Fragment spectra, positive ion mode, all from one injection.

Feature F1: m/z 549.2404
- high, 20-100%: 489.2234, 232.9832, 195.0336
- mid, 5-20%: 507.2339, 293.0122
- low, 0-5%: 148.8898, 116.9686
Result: Losses from the precursor: C2H2O to 507.2339, C2H4O2 to 489.2234. Retention 2.3 min.

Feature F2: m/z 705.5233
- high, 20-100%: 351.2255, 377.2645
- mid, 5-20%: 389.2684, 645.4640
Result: Tentative composition C40H74NaO8+. This scan alone may not settle the call. Retention 2.3 min.

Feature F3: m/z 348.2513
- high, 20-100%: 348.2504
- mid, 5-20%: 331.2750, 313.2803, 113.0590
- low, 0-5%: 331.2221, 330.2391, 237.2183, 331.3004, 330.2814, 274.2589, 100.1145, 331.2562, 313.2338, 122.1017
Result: Tentative composition C21H34NO3+. Retention 2.3 min.

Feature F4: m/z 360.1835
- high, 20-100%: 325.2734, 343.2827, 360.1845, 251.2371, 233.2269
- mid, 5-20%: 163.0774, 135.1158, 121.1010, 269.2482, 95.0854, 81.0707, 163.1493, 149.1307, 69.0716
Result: Low-mass fragments fit 121.1010 C9H13+, 95.0854 C7H11+, 81.0707 C6H9+. Retention 2.3 min.

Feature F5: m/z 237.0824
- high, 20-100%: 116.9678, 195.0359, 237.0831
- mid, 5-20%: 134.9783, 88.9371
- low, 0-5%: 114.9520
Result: Likely calcium adduct ion: CaC8H21O3S+. (p = 0.93). Retention 2.4 min.

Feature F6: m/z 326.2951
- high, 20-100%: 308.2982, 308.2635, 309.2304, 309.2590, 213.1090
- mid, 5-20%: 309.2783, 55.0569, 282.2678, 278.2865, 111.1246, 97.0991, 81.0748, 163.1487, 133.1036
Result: Unknown. Retention 2.4 min.

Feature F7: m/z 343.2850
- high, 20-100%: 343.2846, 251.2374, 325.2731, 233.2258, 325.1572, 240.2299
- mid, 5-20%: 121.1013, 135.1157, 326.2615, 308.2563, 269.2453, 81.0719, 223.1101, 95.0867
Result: Likely formula C20H38O4 ([M+H]+, ion C20H39O4+). (p = 0.91). Retention 2.4 min.
Annotated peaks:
121.1013 C9H13+
135.1157 C10H15+
233.2258 C17H29+
251.2374 C17H31O+
325.2731 C20H37O3+
343.2846 C20H39O4+ (precursor)

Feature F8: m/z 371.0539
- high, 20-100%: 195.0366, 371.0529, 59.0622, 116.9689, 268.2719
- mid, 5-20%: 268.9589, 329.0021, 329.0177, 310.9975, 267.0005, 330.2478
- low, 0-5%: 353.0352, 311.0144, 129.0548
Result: Reads as metal adduct ion. This scan alone may not settle the call. (p = 0.68). Retention 2.4 min.

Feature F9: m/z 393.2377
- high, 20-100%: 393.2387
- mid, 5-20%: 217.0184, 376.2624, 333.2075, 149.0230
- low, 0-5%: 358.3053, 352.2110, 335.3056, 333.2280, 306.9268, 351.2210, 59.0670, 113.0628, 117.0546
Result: Tentative composition C21H38KO4+. This ion alone may not settle the call. Retention 2.4 min.

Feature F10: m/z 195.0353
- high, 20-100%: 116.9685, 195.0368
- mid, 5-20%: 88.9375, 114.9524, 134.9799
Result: Reads as inorganic or metal-containing ion. (p = 0.80). Retention 2.4 min.

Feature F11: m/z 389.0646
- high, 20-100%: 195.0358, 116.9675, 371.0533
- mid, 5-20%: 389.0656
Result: Possibly a dimer of the ion at 195.0358. Retention 2.4 min.

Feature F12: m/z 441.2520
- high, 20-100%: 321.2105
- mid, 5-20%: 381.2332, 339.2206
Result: Losses from the precursor: C2H4O2 to 381.2332. Candidate ion formulas, none certain: C20H43O6P2+, score 0.45; C21H37N4O4S+, score 0.11. Retention 2.5 min.

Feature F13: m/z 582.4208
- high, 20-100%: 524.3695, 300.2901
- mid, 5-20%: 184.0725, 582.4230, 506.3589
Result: No annotation. Retention 2.5 min.

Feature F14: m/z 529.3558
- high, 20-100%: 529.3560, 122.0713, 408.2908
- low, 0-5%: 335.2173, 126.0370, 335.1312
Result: Likely formula C30H49N4O2S ([M]+, ion C30H49N4O2S+). Likely class: Diazines. (p = 0.88). Retention 2.6 min.
Annotated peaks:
122.0713 C6H8N3+
126.0370 C6H8NS+
335.2173 C19H31N2OS+
529.3560 C30H49N4O2S+ (precursor)
Chance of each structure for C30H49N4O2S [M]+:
CCCCCCCCC=CCCCCCCCC(=O)OCCc1sc[n+](Cc2cnc(C)nc2N)c1C (in silico) 14%
not listed 86%

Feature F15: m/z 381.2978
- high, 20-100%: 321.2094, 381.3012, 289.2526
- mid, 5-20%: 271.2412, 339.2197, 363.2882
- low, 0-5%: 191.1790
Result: Tentative composition C23H41O4+. Some main peaks are unassigned, so the spectrum may be mixed. Retention 2.6 min.

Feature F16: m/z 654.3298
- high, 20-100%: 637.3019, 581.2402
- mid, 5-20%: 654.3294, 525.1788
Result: Tentatively CC(C)(C)c1ccc(OP2(=O)OCC3(CO2)COP(=O)(Oc2ccc(C(C)(C)C)cc2C(C)(C)C)OC3)c(C(C)(C)C)c1 (C33H50O8P2, [M+NH4]+). (p = 0.63). Retention 2.7 min.
Annotated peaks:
525.1788 C25H35O8P2+
581.2402 C29H43O8P2+
637.3019 C33H51O8P2+
654.3294 C33H54NO8P2+ (precursor)
Chance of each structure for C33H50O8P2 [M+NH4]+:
CC(C)(C)c1ccc(OP2(=O)OCC3(CO2)COP(=O)(Oc2ccc(C(C)(C)C)cc2C(C)(C)C)OC3)c(C(C)(C)C)c1 63%
not listed 37%

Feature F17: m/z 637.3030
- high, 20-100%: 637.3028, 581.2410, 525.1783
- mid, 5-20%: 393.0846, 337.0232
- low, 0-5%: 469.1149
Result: Tentative composition C33H51O8P2+. This ion alone may not settle the call. (p = 0.75). Retention 2.7 min.
Annotated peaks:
337.0232 C11H15O8P2+
393.0846 C15H23O8P2+
469.1149 C21H27O8P2+
525.1783 C25H35O8P2+
581.2410 C29H43O8P2+
637.3028 C33H51O8P2+ (precursor)

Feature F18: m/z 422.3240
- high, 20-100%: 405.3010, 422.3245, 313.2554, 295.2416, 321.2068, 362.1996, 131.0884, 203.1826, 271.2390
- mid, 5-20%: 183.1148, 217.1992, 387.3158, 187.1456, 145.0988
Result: Tentative composition C25H44NO4+. Retention 2.7 min.

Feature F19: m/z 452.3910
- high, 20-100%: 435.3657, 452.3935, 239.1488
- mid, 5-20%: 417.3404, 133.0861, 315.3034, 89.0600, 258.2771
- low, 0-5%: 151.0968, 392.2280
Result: Tentatively CCCCCCCCCCCCCCOCCOCCOCCOCCOCCO or a related isomer (C24H50O6, [M+NH4]+). Likely class: Organooxygen compounds. (p = 0.61). Retention 2.7 min.
Annotated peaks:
151.0968 C6H15O4+
239.1488 C10H23O6+
435.3657 C24H51O6+
452.3935 C24H54NO6+ (precursor)
Chance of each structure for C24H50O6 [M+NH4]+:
CCCCCCCCCCCCCCOCCOCCOCCOCCOCCO 61%
not listed 39%

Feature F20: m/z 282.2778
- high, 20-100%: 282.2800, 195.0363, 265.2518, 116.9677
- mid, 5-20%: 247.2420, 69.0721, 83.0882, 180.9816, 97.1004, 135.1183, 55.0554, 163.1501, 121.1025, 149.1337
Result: Tentative composition C18H36NO+. This scan alone may not settle the call. Retention 2.8 min.

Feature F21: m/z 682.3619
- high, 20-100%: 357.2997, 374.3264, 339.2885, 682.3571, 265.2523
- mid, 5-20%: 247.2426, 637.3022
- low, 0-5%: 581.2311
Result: Candidate ion formulas, none certain: C31H56NO15+, score 0.41. Retention 2.8 min.

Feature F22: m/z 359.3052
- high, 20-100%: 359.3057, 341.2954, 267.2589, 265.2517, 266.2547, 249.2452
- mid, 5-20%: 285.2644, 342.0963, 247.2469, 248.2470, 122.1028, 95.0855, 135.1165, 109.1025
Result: Tentative composition C21H41O4+. What was isolated is the M+2 isotope of that ion. Retention 2.8 min.

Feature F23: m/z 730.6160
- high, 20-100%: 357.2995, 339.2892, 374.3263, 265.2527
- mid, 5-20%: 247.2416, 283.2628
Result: Likely the lipid MG 18:1 (C21H40O4, [2M+NH4]+). This ion alone may not settle the call. (p = 0.86). Retention 2.8 min.
Annotated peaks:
247.2416 C18H31+
265.2527 C18H33O+
283.2628 C18H35O2+
339.2892 C21H39O3+
357.2995 C21H41O4+
374.3263 C21H44NO4+

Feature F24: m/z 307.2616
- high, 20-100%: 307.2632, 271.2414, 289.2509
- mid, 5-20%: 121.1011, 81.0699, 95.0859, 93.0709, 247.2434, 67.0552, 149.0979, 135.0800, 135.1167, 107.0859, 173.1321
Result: Composition C20H35O2+; not identified further. (p = 1.00). Retention 2.9 min.
Annotated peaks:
67.0552 C5H7+
81.0699 C6H9+
93.0709 C7H9+
95.0859 C7H11+
107.0859 C8H11+
121.1011 C9H13+
135.0800 C9H11O+
135.1167 C10H15+
247.2434 C18H31+
271.2414 C20H31+
289.2509 C20H33O+
307.2632 C20H35O2+ (precursor)

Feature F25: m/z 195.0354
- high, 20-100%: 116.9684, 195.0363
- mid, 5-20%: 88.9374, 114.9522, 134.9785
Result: Reads as inorganic or metal-containing ion. (p = 0.80). Retention 3.1 min.

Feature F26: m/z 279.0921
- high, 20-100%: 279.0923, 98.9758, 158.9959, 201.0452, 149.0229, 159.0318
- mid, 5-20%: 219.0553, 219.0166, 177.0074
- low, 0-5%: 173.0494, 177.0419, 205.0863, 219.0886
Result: Composition C18H16OP+; not identified further. Some main peaks are unassigned, so the spectrum may be mixed. Retention 3.1 min.

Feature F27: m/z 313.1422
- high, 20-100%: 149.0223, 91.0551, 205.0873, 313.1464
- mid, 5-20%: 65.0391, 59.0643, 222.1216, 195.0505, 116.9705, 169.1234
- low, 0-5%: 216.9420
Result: [M+H]+ of C19H20O4; probably Benzyl butyl phthalate, CCCCOC(=O)c1ccccc1C(=O)OCc1ccccc1 or a near isomer. Likely class: Benzene and substituted derivatives. (p = 0.80). Retention 3.2 min.
Annotated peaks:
65.0391 C5H5+
91.0551 C7H7+
149.0223 C8H5O3+
205.0873 C12H13O3+
313.1464 C19H21O4+ (precursor)
Chance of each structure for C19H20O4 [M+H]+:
Benzyl butyl phthalate, CCCCOC(=O)c1ccccc1C(=O)OCc1ccccc1 44%
not listed 56%

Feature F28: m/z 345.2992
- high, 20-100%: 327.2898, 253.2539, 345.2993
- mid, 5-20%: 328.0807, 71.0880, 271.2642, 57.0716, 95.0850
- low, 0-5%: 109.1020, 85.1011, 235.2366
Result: A weak lead: MG 17:0, C20H40O4, [M+H]+. (p = 0.62). Retention 3.2 min.
Annotated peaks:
85.1011 C6H13+
95.0850 C7H11+
109.1020 C8H13+
253.2539 C17H33O+
271.2642 C17H35O2+
327.2898 C20H39O3+
345.2993 C20H41O4+ (precursor)

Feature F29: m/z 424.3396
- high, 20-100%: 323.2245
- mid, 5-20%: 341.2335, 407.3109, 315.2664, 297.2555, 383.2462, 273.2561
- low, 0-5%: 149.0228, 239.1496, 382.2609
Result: Composition C25H46NO4+; not identified further. This scan alone may not settle the call. Retention 3.3 min.

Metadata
Species: Homo sapiens
Material: cultured liver cells
Method: positive mode QTOF
Strain: Huh-7
Project: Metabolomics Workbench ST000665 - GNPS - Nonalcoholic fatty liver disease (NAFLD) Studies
Keywords: Metabolomics Workbench, ST000665, MS analysis
